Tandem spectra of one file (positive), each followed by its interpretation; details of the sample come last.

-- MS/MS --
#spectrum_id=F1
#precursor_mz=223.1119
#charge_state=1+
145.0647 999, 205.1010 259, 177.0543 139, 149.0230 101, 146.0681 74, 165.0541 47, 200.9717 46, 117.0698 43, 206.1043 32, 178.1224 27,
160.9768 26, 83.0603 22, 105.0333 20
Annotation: Tentative composition C16H15O+. This spectrum alone may not be enough to confirm it. Elutes at 20.8 min.
Candidates for C16H14O [M+H]+, with the chance of each: 4-phenyl-3,4-dihydro-2H-naphthalen-1-one, O=C1CCC(c2ccccc2)c2ccccc21 (7%) | Dypnone, CC(=CC(=O)c1ccccc1)c1ccccc1 (5%) | none of these (88%)
Fragment ions: m/z 117.0698 C9H9+ | m/z 145.0647 C10H9O+ loss of C6H6 | m/z 205.1010 C16H13+ loss of H2O

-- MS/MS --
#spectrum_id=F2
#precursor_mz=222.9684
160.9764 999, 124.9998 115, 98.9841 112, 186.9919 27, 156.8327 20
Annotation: Tentative composition C4H10Cl2O4P+. Possibly formed in the source. Elutes at 39.7 min.

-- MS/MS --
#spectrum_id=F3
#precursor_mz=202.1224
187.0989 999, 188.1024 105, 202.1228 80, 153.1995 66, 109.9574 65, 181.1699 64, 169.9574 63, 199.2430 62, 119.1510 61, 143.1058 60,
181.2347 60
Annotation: Formula candidates: C13H16NO+, score 0.43. Elutes at 21.9 min.

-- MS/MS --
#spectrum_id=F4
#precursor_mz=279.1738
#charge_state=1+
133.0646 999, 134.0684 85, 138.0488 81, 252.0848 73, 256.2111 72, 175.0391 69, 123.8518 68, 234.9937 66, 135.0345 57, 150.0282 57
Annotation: Formula candidates: C12H27N2O3S+, score 0.22; C20H23O+, score 0.16. Elutes at 29.0 min.

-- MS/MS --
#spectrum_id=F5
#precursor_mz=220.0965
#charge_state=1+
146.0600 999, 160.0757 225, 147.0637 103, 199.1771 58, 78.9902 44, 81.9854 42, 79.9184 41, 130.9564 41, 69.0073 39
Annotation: Tentative composition C12H14NO3+. Elutes at 21.8 min.
Fragment ions: m/z 146.0600 C9H8NO+ loss of C3H6O2 | m/z 160.0757 C10H10NO+ loss of C2H4O2

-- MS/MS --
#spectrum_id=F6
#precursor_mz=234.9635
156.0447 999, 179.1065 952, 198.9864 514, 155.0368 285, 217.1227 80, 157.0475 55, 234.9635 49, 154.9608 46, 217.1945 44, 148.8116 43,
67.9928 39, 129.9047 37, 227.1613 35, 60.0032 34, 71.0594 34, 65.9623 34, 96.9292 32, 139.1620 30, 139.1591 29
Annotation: C7H9BrClN2+; most likely C7H8BrClN2 as [M+H]+. No structure assigned. Elutes at 15.3 min.
Fragment ions: m/z 155.0368 C7H8ClN2+ loss of HBr | m/z 156.0447 C7H9ClN2+• | m/z 198.9864 C7H8BrN2+ loss of HCl | m/z 234.9635 precursor

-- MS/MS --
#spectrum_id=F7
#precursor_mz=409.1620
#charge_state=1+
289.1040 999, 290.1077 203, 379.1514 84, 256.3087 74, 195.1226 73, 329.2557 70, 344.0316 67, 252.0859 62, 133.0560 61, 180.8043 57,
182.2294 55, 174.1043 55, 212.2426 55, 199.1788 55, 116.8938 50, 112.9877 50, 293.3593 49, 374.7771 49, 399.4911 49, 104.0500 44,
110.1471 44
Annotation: C22H26NaO6+; most likely C22H26O6 as [M+Na]+. No structure assigned. This ion alone may not settle the call. Elutes at 17.2 min.
Fragment ions: m/z 112.9877 C4HO4+ | m/z 195.1226 C8H19O5+ | m/z 289.1040 C14H18NaO5+ | m/z 379.1514 C21H24NaO5+ loss of CH2O

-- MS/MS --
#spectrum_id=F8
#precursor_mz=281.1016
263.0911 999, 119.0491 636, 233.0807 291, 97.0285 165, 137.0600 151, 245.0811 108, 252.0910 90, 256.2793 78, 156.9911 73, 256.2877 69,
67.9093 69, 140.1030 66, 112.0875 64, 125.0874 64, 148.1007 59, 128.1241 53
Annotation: Tentative composition C14H17O6+. Possibly formed in the source. Elutes at 17.2 min.
Fragment ions: m/z 97.0285 C5H5O2+ | m/z 119.0491 C8H7O+ | m/z 137.0600 C8H9O2+ | m/z 233.0807 C13H13O4+ loss of CH4O2 | m/z 245.0811 C14H13O4+ loss of 2 H2O | m/z 263.0911 C14H15O5+ loss of H2O

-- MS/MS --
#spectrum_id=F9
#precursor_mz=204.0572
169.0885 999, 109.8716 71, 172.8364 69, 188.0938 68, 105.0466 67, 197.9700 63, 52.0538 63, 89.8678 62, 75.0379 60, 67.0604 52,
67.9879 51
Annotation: Formula candidates: C12H11ClN+, score 0.63. Top candidate: [M+H]+ of C12H10ClN. Elutes at 28.6 min.

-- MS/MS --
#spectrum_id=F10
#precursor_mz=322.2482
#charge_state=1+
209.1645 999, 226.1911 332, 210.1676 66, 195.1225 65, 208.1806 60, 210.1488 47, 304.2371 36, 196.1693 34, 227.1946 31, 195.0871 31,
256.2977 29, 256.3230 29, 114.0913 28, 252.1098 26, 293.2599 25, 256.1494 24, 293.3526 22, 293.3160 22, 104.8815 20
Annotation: Formula candidates: C18H32N3O2+, score 0.53. Under C18H32N3O2+: main product ions: 226.1911 C12H24N3O+, 210.1488 C12H20NO2+, 209.1645 C12H21N2O+, 208.1806 C12H22N3+. Elutes at 6.0 min.

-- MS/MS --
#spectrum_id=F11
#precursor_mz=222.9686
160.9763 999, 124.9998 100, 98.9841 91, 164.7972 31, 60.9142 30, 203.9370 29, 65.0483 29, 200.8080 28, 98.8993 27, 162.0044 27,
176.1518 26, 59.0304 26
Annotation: Tentative composition C4H10Cl2O4P+. Likely class: Organic phosphoric acids and derivatives. Possibly formed in the source. Elutes at 24.7 min.

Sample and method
Acquired on: LTQ Orbitrap
Study design: Comparative untargeted metabolomics of ethyl acetate extracts from seven seaweeds and many microalgal strains from a culture collection, to explore chemical diversity across algal groups. A second analysis compares strains within genera, including four Dunaliella tertiolecta strains from different environments.
Run details: run type: blank
Project: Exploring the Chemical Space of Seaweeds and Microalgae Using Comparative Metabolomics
